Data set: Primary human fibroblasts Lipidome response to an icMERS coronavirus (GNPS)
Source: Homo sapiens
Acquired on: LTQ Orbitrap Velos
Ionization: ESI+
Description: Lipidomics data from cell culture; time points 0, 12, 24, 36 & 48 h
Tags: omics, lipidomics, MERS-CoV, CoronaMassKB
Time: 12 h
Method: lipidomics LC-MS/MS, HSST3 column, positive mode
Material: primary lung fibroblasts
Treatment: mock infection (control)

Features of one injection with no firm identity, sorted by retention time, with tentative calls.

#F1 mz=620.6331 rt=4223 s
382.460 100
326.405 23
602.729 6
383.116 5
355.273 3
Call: Composition C41H82NO2+; not identified further. A better scan would help confirm this.

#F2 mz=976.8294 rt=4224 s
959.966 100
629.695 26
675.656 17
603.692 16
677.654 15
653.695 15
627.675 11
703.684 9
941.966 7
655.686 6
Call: Tentative composition C63H110NO6+. Much of the strong signal is not assigned to this ion.

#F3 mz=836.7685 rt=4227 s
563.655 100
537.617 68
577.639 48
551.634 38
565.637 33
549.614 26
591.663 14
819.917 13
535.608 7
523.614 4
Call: Composition C52H102NO6+; not identified further. A better scan would help confirm this.

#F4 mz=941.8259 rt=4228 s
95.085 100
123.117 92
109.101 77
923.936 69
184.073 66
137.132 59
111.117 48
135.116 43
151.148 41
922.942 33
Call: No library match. No formula scored well. Fragments with one fitting formula: 151.148 C11H19+, 137.132 C10H17+, 123.117 C9H15+, 111.117 C8H15+, 109.101 C8H13+, 95.085 C7H11+.

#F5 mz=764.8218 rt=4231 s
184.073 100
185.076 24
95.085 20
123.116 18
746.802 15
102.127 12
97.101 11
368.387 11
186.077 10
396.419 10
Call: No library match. No formula scored well. Fragments with one fitting formula: 123.116 C9H15+, 102.127 C6H16N+, 97.101 C7H13+, 95.085 C7H11+.

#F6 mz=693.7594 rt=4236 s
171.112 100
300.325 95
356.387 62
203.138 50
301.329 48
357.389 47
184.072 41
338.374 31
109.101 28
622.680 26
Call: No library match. No formula scored well. Fragments with one fitting formula: 109.101 C8H13+.

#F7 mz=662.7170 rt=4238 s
662.718 100 C45H92NO+ (precursor)
340.356 46 C22H46NO+
356.387 9 C23H50NO+
284.294 3 C18H38NO+
326.340 2 C21H44NO+
109.101 1
97.101 1
Call: Tentative composition C45H92NO+. (p = 0.67).
Ranked candidates for C45H91NO [M+H]+: 0.17 CCCCCCCCCCCCCCCCCCCCCCCNC(=O)CCCCCCCCCCCCCCCCCCCCC (in silico); 0.83 something else

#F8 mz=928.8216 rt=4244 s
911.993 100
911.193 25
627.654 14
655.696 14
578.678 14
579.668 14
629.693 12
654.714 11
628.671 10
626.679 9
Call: Tentative composition C59H108NO6+. What was isolated is the M+2 isotope of that ion.

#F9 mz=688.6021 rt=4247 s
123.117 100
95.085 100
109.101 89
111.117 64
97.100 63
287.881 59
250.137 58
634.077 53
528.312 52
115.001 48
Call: Tentative composition C47H78NO2+. A better scan would help confirm this.

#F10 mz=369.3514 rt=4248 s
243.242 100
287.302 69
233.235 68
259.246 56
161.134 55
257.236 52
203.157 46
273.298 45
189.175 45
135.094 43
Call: Composition C27H45+; not identified further. A better scan would help confirm this. Much of the strong signal is not assigned to this ion.

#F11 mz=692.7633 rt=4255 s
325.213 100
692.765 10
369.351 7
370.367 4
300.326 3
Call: Likely inorganic or metal-containing ion. A better scan would help confirm this. (p = 0.75)

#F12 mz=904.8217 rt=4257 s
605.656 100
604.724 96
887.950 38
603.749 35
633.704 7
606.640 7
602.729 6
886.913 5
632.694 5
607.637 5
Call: Tentative composition C57H108NO6+. What was isolated is the M+2 isotope of that ion.

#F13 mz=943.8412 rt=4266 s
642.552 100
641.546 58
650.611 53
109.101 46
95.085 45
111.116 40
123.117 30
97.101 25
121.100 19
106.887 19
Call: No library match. No formula scored well. Fragments with one fitting formula: 123.117 C9H15+, 121.100 C9H13+, 111.116 C8H15+, 109.101 C8H13+, 97.101 C7H13+, 95.085 C7H11+.

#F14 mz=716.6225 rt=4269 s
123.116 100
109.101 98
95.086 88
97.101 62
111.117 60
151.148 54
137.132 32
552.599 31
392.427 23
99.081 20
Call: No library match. No formula scored well. Fragments with one fitting formula: 151.148 C11H19+, 137.132 C10H17+, 123.116 C9H15+, 111.117 C8H15+, 109.101 C8H13+, 97.101 C7H13+, 95.086 C7H11+.

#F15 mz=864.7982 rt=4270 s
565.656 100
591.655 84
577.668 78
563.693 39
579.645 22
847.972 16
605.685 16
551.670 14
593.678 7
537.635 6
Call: Tentative composition C54H106NO6+. A better scan would help confirm this.

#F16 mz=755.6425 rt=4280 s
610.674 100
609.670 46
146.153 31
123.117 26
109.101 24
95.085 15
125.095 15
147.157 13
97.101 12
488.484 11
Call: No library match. No formula scored well. Fragments with one fitting formula: 146.153 C8H20NO+, 123.117 C9H15+, 109.101 C8H13+, 97.101 C7H13+, 95.085 C7H11+.

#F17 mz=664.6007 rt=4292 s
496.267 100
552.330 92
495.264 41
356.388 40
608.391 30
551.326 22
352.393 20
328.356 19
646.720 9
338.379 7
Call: Likely inorganic or metal-containing ion. A better scan would help confirm this. (p = 0.56)

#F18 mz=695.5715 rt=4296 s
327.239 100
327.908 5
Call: Composition C47H76NaO2+; not identified further. A better scan would help confirm this. Much of the strong signal is not assigned to this ion.

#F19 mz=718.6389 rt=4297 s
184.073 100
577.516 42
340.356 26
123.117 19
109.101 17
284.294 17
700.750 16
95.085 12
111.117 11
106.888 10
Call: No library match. No formula scored well. Fragments with one fitting formula: 123.117 C9H15+, 111.117 C8H15+, 109.101 C8H13+, 95.085 C7H11+.

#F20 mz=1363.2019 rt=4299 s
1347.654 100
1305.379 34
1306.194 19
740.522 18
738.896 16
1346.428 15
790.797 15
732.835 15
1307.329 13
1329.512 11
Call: Tentative composition C94H156NO4+. This ion alone may not settle the call. Much of the strong signal is not assigned to this ion.

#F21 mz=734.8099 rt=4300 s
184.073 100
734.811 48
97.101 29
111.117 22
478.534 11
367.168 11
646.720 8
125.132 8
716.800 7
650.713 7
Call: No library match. No formula scored well. Fragments with one fitting formula: 125.132 C9H17+, 111.117 C8H15+, 97.101 C7H13+.

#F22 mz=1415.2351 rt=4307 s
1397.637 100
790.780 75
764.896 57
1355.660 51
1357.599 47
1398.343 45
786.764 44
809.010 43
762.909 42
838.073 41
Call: Tentative composition C98H160NO4+. This ion alone may not settle the call.

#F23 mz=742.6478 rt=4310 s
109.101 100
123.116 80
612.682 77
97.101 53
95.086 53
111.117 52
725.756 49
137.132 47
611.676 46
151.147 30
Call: Tentative composition C51H84NO2+.

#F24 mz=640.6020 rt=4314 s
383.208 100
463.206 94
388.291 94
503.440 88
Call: Tentative composition C43H78NO2+. A better scan would help confirm this.

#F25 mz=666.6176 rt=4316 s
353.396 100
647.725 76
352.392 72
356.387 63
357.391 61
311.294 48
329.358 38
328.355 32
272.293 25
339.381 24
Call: Tentative composition C45H80NO2+. A better scan would help confirm this.

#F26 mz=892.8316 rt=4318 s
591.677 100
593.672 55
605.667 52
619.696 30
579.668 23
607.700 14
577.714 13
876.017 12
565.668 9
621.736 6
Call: Tentative composition C56H110NO6+. A better scan would help confirm this.

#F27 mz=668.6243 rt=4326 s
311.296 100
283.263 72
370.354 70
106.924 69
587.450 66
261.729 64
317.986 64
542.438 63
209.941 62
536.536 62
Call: Tentative composition C45H80NO2+. What was isolated is the M+2 isotope of that ion.

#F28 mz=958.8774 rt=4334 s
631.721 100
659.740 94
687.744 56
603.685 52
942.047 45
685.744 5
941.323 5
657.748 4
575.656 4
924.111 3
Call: Tentative composition C61H116NO6+. A better scan would help confirm this.

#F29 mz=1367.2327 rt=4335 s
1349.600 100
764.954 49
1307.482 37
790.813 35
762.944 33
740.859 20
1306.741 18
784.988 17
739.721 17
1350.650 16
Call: Composition C94H160NO4+; not identified further. This ion alone may not settle the call. Much of the strong signal is not assigned to this ion.

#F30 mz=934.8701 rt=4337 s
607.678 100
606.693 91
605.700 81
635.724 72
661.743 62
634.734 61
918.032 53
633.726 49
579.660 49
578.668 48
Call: Tentative composition C59H114NO6+. What was isolated is the M+2 isotope of that ion.
